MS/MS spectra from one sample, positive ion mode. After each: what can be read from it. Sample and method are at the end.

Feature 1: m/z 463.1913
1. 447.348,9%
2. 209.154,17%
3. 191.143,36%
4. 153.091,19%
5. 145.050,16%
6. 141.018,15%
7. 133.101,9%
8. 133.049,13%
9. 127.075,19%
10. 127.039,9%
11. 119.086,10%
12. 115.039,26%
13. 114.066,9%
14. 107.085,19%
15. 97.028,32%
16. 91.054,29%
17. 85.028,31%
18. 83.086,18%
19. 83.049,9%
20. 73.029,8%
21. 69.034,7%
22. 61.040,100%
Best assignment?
Formula candidates: C19H31N2O11+ 0.85. The first would be C19H30N2O11 as [M+H]+. If C19H31N2O11+: main product ions: 209.154 C13H21O2+, 191.143 C13H19O+, 153.091 C9H13O2+, 145.050 C6H9O4+, 141.018 C6H5O4+, 133.101 C10H13+, 133.049 C5H9O4+, 127.075 C7H11O2+, 127.039 C6H7O3+, 119.086 C9H11+, 115.039 C5H7O3+, 107.085 C8H11+, 97.028 C5H5O2+, 91.054 C7H7+, 85.028 C4H5O2+, 83.086 C6H11+, 83.049 C5H7O+, 73.029 C3H5O2+, 69.034 C4H5O+. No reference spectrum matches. RT 2.2 min.

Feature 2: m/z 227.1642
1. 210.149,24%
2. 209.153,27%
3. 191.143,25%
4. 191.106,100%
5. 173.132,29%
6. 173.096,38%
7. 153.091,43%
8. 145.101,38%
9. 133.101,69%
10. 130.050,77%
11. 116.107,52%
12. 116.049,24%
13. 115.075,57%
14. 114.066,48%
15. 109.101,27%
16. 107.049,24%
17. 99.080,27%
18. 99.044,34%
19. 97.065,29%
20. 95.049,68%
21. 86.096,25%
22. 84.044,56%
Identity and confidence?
Precursor loses H2O to 209.153, 2 H2O to 191.143, 3 H2O to 173.132. Fragments with one fitting formula: 115.075 C6H11O2+, 109.101 C8H13+, 99.080 C6H11O+, 99.044 C5H7O2+, 97.065 C6H9O+, 95.049 C6H7O+. Formula: undetermined. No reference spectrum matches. RT 2.2 min.

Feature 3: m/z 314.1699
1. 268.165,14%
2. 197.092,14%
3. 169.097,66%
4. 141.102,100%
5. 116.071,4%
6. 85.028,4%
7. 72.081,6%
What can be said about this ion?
Likely formula C14H23N3O5 ([M+H]+, ion C14H24N3O5+). Class: Carboxylic acids and derivatives. RT 2.4 min.
Peak assignments: m/z 72.081 C4H10N+; m/z 85.028 C4H5O2+; m/z 116.071 C5H10NO2+ (C9H14N2O3 lost); m/z 141.102 C7H13N2O+ (C7H11NO4 lost); m/z 169.097 C8H13N2O2+ (C6H11NO3 lost); m/z 197.092 C9H13N2O3+ (C5H11NO2 lost); m/z 268.165 C13H22N3O3+ (CH2O2 lost)

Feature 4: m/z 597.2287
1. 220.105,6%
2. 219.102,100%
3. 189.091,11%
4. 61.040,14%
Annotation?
Formula candidates: C27H37N2O13+ 0.51. If C27H37N2O13+: assigned ions: 219.102 C13H15O3+, 189.091 C12H13O2+. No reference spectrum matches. RT 2.6 min.

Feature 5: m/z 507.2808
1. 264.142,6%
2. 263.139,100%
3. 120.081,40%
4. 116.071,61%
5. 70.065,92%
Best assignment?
Fragments with one fitting formula: 120.081 C8H10N+, 116.071 C5H10NO2+, 70.065 C4H8N+. Formula candidates: C25H39N4O7+ 0.22. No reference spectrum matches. RT 2.3 min.

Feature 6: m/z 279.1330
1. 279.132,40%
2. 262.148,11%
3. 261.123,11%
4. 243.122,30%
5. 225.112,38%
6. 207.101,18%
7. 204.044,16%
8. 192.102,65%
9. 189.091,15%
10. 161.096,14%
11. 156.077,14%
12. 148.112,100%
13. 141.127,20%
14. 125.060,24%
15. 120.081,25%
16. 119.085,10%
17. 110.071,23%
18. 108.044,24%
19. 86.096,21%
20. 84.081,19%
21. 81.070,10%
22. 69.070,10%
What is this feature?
Ion formula probably C14H19N2O4+. Another ion of the same compound would help confirm this. RT 2.5 min.
Peak assignments: m/z 69.070 C5H9+; m/z 81.070 C6H9+ (C8H10N2O4 lost); m/z 84.081 C5H10N+ (C9H9NO4 lost); m/z 86.096 C5H12N+ (C9H7NO4 lost); m/z 108.044 C6H6NO+ (C8H13NO3 lost); m/z 119.085 C9H11+ (C5H8N2O4 lost); m/z 120.081 C8H10N+ (C6H9NO4 lost); m/z 125.060 C7H9O2+ (C7H10N2O2 lost); m/z 148.112 C10H14N+ (C4H5NO4 lost); m/z 161.096 C11H13O+ (C3H6N2O3 lost); m/z 189.091 C12H13O2+ (C2H6N2O2 lost); m/z 192.102 C11H14NO2+ (C3H5NO2 lost); m/z 207.101 C12H15O3+ (C2H4N2O lost); m/z 225.112 C12H17O4+ (C2H2N2 lost); m/z 261.123 C14H17N2O3+ (H2O lost); m/z 279.132 C14H19N2O4+ (precursor)

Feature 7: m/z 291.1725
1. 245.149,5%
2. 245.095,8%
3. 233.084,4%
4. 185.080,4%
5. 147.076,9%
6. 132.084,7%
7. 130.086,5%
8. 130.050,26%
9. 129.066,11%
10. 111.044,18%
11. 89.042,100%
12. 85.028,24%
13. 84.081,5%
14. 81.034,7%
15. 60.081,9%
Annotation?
Likely formula C13H26N2O3S ([M+H]+, ion C13H27N2O3S+). Class: Carboxylic acids and derivatives. This scan alone may not settle the call. RT 2.2 min.
Peak assignments: m/z 60.081 C3H10N+; m/z 81.034 C5H5O+; m/z 84.081 C5H10N+; m/z 85.028 C4H5O2+; m/z 89.042 C4H9S+; m/z 111.044 C6H7O2+ (C7H20N2OS lost); m/z 129.066 C5H9N2O2+ (C8H18OS lost); m/z 130.050 C5H8NO3+ (C8H19NS lost); m/z 130.086 C6H12NO2+ (C7H15NOS lost); m/z 132.084 C6H14NS+ (C7H13NO3 lost); m/z 147.076 C5H11N2O3+ (C8H16S lost)

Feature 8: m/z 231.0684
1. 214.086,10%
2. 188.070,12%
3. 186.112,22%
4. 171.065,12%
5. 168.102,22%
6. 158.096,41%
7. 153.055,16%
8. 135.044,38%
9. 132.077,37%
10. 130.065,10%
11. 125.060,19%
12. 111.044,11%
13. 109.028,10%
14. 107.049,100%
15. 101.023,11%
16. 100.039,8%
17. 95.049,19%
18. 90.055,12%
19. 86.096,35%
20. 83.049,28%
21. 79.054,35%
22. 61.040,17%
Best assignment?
Fragments with one fitting formula: 153.055 C8H9O3+, 130.065 C9H8N+, 125.060 C7H9O2+, 111.044 C6H7O2+, 109.028 C6H5O2+, 107.049 C7H7O+, 101.023 C4H5O3+, 95.049 C6H7O+, 83.049 C5H7O+, 79.054 C6H7+. Formula: undetermined. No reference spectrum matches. RT 2.2 min.

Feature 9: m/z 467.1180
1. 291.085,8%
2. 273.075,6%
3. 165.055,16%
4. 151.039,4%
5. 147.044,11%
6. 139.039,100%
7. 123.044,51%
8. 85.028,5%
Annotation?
[M+H]+ of C21H22O12; a weak lead is Epicatechin-7-glucuronide, O=C(O)C1OC(Oc2cc(O)c3c(c2)OC(c2ccc(O)c(O)c2)C(O)C3)C(O)C(O)C1O or something close to it. RT 2.3 min.
Peak assignments: m/z 85.028 C4H5O2+; m/z 123.044 C7H7O2+; m/z 139.039 C7H7O3+; m/z 147.044 C9H7O2+; m/z 151.039 C8H7O3+; m/z 165.055 C9H9O3+; m/z 273.075 C15H13O5+ (C6H10O7 lost); m/z 291.085 C15H15O6+ (C6H8O6 lost)
Chance of each structure for C21H22O12 [M+H]+: Epicatechin-7-glucuronide, O=C(O)C1OC(Oc2cc(O)c3c(c2)OC(c2ccc(O)c(O)c2)C(O)C3)C(O)C(O)C1O, p=0.10; none of these, p=0.90

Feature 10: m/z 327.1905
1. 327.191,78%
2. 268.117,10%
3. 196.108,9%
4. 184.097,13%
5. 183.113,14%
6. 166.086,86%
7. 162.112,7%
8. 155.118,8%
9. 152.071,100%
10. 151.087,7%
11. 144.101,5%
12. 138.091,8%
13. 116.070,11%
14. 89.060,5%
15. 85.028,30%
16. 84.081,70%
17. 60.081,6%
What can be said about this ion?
Ion formula probably C16H27N2O5+. Another ion of the same compound would help confirm this. RT 2.2 min.
Peak assignments: m/z 60.081 C3H10N+; m/z 84.081 C5H10N+; m/z 85.028 C4H5O2+; m/z 89.060 C4H9O2+; m/z 116.070 C5H10NO2+; m/z 138.091 C8H12NO+ (C8H15NO4 lost); m/z 144.101 C7H14NO2+ (C9H13NO3 lost); m/z 151.087 C8H11N2O+ (C8H16O4 lost); m/z 152.071 C8H10NO2+ (C8H17NO3 lost); m/z 155.118 C8H15N2O+ (C8H12O4 lost); m/z 162.112 C7H16NO3+ (C9H11NO2 lost); m/z 166.086 C9H12NO2+ (C7H15NO3 lost); m/z 183.113 C9H15N2O2+ (C7H12O3 lost); m/z 184.097 C9H14NO3+ (C7H13NO2 lost); m/z 268.117 C13H18NO5+ (C3H9N lost); m/z 327.191 C16H27N2O5+ (precursor)

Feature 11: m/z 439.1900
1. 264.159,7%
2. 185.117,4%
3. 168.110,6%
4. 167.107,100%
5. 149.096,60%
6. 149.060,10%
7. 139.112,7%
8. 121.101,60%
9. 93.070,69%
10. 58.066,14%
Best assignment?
Fragments with one fitting formula: 149.096 C10H13O+, 139.112 C9H15O+, 121.101 C9H13+, 93.070 C7H9+, 58.066 C3H8N+. Formula candidates: C17H31N2O11+ 0.09. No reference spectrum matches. RT 2.4 min.

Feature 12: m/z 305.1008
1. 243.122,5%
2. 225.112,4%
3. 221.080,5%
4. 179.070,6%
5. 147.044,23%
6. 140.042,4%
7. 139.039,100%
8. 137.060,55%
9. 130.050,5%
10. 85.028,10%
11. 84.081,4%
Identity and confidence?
[M+H]+ of C16H16O6; best candidate, uncertain: Symplocosidin, COc1cc(C2Oc3cc(O)cc(O)c3CC2O)ccc1O. RT 2.6 min.
Peak assignments: m/z 85.028 C4H5O2+; m/z 137.060 C8H9O2+ (C8H8O4 lost); m/z 139.039 C7H7O3+ (C9H10O3 lost); m/z 147.044 C9H7O2+ (C7H10O4 lost); m/z 179.070 C10H11O3+ (C6H6O3 lost); m/z 221.080 C12H13O4+ (C4H4O2 lost)
Chance of each structure for C16H16O6 [M+H]+: Symplocosidin, COc1cc(C2Oc3cc(O)cc(O)c3CC2O)ccc1O, p=0.54; 4'-O-Methylcatechin, COc1ccc(C2Oc3cc(O)cc(O)c3CC2O)cc1O, p=0.10; none of these, p=0.36

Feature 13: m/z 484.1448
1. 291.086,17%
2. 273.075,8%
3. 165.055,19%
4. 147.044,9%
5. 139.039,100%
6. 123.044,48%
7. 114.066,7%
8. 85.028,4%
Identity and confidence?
[M+NH4]+ of C21H22O12; a weak lead is Epicatechin 3-glucuronide, O=C(O)C1OC(OC2Cc3c(O)cc(O)cc3OC2c2ccc(O)c(O)c2)C(O)C(O)C1O or something close to it. RT 2.3 min.
Peak assignments: m/z 85.028 C4H5O2+; m/z 123.044 C7H7O2+; m/z 139.039 C7H7O3+; m/z 147.044 C9H7O2+; m/z 165.055 C9H9O3+; m/z 273.075 C15H13O5+; m/z 291.086 C15H15O6+ (C6H11NO6 lost)
Chance of each structure for C21H22O12 [M+NH4]+: Epicatechin-3'-glucuronide, O=C(O)C1OC(Oc2cc(C3Oc4cc(O)cc(O)c4CC3O)ccc2O)C(O)C(O)C1O, p=0.05; Epicatechin 3-glucuronide, O=C(O)C1OC(OC2Cc3c(O)cc(O)cc3OC2c2ccc(O)c(O)c2)C(O)C(O)C1O, p=0.04; Epicatechin-7-glucuronide, O=C(O)C1OC(Oc2cc(O)c3c(c2)OC(c2ccc(O)c(O)c2)C(O)C3)C(O)C(O)C1O, p=0.04; Catechin 5-glucuronide, O=C(O)C1OC(Oc2cc(O)cc3c2CC(O)C(c2ccc(O)c(O)c2)O3)C(O)C(O)C1O, p=0.04; Epicatechin-4'-glucuronide, O=C(O)C1OC(Oc2ccc(C3Oc4cc(O)cc(O)c4CC3O)cc2O)C(O)C(O)C1O, p=0.03; none of these, p=0.80

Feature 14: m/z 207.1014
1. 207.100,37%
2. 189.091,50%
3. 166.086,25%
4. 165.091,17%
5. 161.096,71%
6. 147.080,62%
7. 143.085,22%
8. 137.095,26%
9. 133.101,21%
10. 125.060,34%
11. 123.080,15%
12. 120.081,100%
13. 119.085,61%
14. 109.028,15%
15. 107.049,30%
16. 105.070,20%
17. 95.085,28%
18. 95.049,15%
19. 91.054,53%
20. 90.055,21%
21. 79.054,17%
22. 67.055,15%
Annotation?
Precursor loses H2O to 189.091, CH2O2 to 161.096, C2H4O2 to 147.080, CH2O2 + H2O to 143.085. Fragments with one fitting formula: 143.085 C11H11+, 133.101 C10H13+, 125.060 C7H9O2+, 123.080 C8H11O+, 119.085 C9H11+, 109.028 C6H5O2+, 107.049 C7H7O+, 105.070 C8H9+, 95.085 C7H11+, 95.049 C6H7O+, 91.054 C7H7+, 79.054 C6H7+, 67.055 C5H7+. Formula: undetermined. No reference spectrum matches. RT 2.6 min.

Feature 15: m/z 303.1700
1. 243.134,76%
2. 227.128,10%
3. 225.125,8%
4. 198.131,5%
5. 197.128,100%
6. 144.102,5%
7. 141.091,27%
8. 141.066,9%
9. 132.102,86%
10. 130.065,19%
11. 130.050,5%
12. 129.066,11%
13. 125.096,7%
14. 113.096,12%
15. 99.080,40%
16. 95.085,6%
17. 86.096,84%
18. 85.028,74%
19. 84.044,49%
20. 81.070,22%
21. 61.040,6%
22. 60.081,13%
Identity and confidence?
Formula candidates: C17H23N2O3+ 0.51. The first would be C17H22N2O3 as [M+H]+. If C17H23N2O3+: assigned ions: 197.128 C10H17N2O2+, 144.102 C7H14NO2+, 141.091 C8H13O2+, 141.066 C6H9N2O2+, 132.102 C6H14NO2+, 130.065 C9H8N+, 130.050 C5H8NO3+, 129.066 C5H9N2O2+, 125.096 C8H13O+, 113.096 C7H13O+, 99.080 C6H11O+, 95.085 C7H11+, 86.096 C5H12N+, 85.028 C4H5O2+, 84.044 C4H6NO+, 81.070 C6H9+, 60.081 C3H10N+. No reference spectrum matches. RT 2.2 min.

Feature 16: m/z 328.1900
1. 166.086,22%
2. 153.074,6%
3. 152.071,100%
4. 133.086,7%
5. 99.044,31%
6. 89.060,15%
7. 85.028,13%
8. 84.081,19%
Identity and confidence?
Ion formula probably C20H26NO3+. RT 2.2 min.
Peak assignments: m/z 84.081 C5H10N+; m/z 85.028 C4H5O2+; m/z 99.044 C5H7O2+; m/z 152.071 C8H10NO2+ (C12H16O lost); m/z 166.086 C9H12NO2+ (C11H14O lost)

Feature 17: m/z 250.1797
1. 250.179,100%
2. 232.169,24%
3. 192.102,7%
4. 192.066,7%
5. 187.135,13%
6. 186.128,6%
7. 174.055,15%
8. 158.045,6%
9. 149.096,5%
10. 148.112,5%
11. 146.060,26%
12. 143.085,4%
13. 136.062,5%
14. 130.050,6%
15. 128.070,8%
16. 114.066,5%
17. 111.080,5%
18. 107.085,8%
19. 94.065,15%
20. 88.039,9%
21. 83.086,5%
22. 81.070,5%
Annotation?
Likely formula C15H23NO2 ([M+H]+, ion C15H24NO2+). RT 2.4 min.
Peak assignments: m/z 81.070 C6H9+ (C9H15NO2 lost); m/z 83.086 C6H11+ (C9H13NO2 lost); m/z 88.039 C3H6NO2+ (C12H18 lost); m/z 94.065 C6H8N+ (C9H16O2 lost); m/z 107.085 C8H11+ (C7H13NO2 lost); m/z 111.080 C7H11O+ (C8H13NO lost); m/z 128.070 C6H10NO2+ (C9H14 lost); m/z 148.112 C10H14N+ (C5H10O2 lost); m/z 149.096 C10H13O+ (C5H11NO lost); m/z 186.128 C13H16N+ (C2H8O2 lost); m/z 187.135 C13H17N+•; m/z 192.102 C11H14NO2+ (C4H10 lost); m/z 232.169 C15H22NO+ (H2O lost); m/z 250.179 C15H24NO2+ (precursor)

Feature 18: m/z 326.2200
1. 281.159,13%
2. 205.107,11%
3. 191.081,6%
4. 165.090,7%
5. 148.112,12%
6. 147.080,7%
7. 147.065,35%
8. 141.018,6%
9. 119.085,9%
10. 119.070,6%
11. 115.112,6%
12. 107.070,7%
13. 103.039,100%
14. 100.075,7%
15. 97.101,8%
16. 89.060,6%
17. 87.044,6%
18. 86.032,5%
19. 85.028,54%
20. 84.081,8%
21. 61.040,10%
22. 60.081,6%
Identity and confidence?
Fragments with one fitting formula: 148.112 C10H14N+, 119.085 C9H11+, 119.070 C5H11O3+, 115.112 C7H15O+, 107.070 C4H11O3+, 103.039 C4H7O3+, 100.075 C5H10NO+, 97.101 C7H13+, 89.060 C4H9O2+, 87.044 C4H7O2+, 85.028 C4H5O2+, 84.081 C5H10N+, 60.081 C3H10N+. Formula: undetermined. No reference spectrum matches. RT 2.4 min.

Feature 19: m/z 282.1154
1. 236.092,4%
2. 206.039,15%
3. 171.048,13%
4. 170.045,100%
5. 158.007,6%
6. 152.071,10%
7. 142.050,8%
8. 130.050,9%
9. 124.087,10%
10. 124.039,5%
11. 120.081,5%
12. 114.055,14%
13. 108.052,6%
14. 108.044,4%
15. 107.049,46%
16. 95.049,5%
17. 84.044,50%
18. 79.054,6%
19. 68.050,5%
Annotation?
Fragments with one fitting formula: 152.071 C8H10NO2+, 142.050 C6H8NO3+, 130.050 C5H8NO3+, 124.087 C6H10N3+, 114.055 C5H8NO2+, 107.049 C7H7O+, 84.044 C4H6NO+, 79.054 C6H7+. Formula: undetermined. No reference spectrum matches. RT 2.3 min.

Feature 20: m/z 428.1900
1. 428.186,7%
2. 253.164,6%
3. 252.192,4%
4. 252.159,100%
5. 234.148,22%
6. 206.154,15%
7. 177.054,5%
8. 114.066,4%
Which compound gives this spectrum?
Ion formula probably C20H30NO9+. RT 2.1 min.
Peak assignments: m/z 177.054 C10H9O3+; m/z 206.154 C13H20NO+; m/z 252.159 C14H22NO3+ (C6H8O6 lost)

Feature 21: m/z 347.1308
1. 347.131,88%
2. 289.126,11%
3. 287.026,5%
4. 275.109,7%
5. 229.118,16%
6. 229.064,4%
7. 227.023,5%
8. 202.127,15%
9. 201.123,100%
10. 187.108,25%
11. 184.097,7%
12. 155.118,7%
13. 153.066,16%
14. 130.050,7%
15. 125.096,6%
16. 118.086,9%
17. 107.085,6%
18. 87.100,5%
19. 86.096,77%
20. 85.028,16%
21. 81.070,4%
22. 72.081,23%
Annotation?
Fragments with one fitting formula: 155.118 C8H15N2O+, 153.066 C7H9N2O2+, 130.050 C5H8NO3+, 125.096 C8H13O+, 118.086 C5H12NO2+, 107.085 C8H11+, 86.096 C5H12N+, 85.028 C4H5O2+, 72.081 C4H10N+. Formula candidates: C11H19N6O7+ 0.20. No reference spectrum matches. RT 2.2 min.

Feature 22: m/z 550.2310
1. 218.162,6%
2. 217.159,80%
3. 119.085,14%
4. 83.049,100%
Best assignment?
Fragments with one fitting formula: 119.085 C9H11+, 83.049 C5H7O+. Formula candidates: C31H33N3NaO5+ 0.14. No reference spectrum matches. RT 2.6 min.

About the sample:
Organism or sample type: Homo sapiens
Instrument: Q Exactive
Preparation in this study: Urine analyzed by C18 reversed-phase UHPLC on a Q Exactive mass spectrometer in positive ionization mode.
Clinical group: type 1 diabetes
Material: urine
Method: C18 RP-UHPLC positive mode, Q Exactive
Study: SEED Grants - - Urine
Repository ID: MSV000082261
